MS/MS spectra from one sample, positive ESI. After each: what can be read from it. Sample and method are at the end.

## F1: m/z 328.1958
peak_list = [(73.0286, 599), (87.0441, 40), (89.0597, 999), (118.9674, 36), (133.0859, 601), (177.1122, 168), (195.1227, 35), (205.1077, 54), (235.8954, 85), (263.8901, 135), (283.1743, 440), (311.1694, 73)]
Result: [M+NH4]+ of C13H26O8, probably O=COCCOCCOCCOCCOCCOCCO. (p = 0.75). Observed at 6.1 min.
Peak formulas, by exact mass: 73.0286 = C3H5O2+; 89.0597 = C4H9O2+ (*CCOCCO); 133.0859 = C6H13O3+ (*CCOCCOCCO); 177.1122 = C8H17O4+ (*CCOCCOCCOCCO); 283.1743 = C12H27O7+ (loss of CH3NO); 311.1694 = C13H27O8+ (loss of NH3)
Chance of each structure for C13H26O8 [M+NH4]+: O=COCCOCCOCCOCCOCCOCCO (0.75); something else (0.25)

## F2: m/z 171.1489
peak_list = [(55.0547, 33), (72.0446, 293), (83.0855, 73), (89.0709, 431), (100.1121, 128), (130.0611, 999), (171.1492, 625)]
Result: C9H19N2O+; most likely C9H18N2O as [M+H]+. No structure assigned. Observed at 6.2 min.

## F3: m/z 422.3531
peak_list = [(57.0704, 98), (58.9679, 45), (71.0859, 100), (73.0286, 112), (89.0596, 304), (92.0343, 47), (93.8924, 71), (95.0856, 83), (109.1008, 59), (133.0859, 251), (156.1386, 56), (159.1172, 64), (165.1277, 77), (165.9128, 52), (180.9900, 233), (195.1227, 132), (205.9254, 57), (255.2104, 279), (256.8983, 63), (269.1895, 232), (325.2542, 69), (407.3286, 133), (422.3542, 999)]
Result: Low-mass fragments fit 165.1277 C11H17O+, 159.1172 C12H15+, 156.1386 C9H18NO+, 133.0859 C6H13O3+, 109.1008 C8H13+, 95.0856 C7H11+, 89.0596 C4H9O2+, 73.0286 C3H5O2+, 71.0859 C5H11+, 57.0704 C4H9+. Commonly read as 133.0859 (polyethylene glycol unit), 89.0596 (polyethylene glycol unit), though other structures fit. Formula: undetermined. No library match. Observed at 6.2 min.

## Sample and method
Source given for the study: environmental samples
Mass spectrometer: Q Exactive
Preparation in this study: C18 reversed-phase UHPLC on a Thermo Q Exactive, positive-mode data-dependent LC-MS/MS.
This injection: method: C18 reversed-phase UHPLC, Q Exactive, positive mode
Dataset: EMP 500 Metabolomics
Tags: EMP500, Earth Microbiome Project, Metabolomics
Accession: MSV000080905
